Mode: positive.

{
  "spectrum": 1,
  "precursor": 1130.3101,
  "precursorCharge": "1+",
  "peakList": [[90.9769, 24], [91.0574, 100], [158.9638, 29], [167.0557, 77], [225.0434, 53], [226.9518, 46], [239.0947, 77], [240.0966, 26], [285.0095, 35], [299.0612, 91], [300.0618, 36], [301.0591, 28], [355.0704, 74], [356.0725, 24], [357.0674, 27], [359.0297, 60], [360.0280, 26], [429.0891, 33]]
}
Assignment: Reads as siloxane background ion. (p = 0.95). RT = 778 s

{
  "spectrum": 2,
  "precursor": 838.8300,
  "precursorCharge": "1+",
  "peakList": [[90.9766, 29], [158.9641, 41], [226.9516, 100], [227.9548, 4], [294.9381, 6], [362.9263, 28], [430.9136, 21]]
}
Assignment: Reads as salt cluster ion (C9H8O17F12P2Na7+). This scan alone may not settle the call. (p = 0.68). RT = 784 s

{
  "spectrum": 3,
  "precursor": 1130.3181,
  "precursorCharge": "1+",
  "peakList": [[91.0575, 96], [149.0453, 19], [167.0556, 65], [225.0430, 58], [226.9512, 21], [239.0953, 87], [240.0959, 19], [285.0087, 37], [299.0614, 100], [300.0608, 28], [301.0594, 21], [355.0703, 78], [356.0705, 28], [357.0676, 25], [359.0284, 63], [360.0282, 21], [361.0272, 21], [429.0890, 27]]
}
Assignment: Reads as siloxane background ion. (p = 0.95). RT = 722 s

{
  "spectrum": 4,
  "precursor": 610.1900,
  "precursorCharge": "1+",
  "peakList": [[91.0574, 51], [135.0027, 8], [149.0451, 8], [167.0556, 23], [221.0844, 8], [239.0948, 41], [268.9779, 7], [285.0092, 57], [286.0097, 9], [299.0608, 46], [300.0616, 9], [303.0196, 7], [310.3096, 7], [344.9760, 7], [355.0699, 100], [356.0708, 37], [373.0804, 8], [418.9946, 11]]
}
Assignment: Reads as siloxane background ion. (p = 0.95). RT = 714 s

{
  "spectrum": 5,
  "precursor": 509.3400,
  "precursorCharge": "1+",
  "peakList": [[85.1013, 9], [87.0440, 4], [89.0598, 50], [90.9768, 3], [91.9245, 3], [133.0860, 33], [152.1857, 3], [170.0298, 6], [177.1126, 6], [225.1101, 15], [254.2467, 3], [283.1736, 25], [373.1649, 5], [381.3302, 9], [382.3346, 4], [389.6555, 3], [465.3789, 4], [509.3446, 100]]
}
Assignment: By mass alone: 89.0598 C4H9O2+, 87.0440 C4H7O2+, 85.1013 C6H13+. Commonly read as 89.0598 (polyethylene glycol unit), though other structures fit. RT = 690 s

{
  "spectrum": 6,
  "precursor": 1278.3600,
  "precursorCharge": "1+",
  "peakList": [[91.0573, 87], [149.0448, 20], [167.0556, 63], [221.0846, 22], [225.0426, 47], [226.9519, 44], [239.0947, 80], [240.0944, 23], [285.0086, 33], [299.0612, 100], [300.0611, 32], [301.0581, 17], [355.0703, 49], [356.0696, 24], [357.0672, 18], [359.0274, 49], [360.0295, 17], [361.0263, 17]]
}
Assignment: Reads as siloxane background ion. (p = 0.95). RT = 775 s

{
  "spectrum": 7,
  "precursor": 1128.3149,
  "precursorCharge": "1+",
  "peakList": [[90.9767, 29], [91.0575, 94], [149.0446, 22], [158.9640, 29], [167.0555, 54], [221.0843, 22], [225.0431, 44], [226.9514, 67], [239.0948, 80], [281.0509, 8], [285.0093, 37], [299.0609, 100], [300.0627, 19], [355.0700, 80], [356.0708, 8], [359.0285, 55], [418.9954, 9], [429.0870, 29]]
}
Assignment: Reads as siloxane background ion. (p = 0.95). RT = 766 s

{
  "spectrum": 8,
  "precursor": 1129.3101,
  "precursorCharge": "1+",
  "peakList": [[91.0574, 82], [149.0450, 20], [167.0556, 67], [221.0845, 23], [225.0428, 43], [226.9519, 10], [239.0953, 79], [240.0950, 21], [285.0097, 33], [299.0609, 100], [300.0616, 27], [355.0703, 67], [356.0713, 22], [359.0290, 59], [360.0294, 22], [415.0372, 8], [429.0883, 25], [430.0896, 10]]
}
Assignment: Reads as siloxane background ion. (p = 0.95). RT = 703 s

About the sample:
Source given for the study: environmental samples
Acquired on: Q Exactive
Preparation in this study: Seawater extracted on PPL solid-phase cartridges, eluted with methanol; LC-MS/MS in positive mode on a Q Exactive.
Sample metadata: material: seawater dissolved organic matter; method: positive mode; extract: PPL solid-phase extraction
Study: Marine DOM Hawaii K-Bay Survey
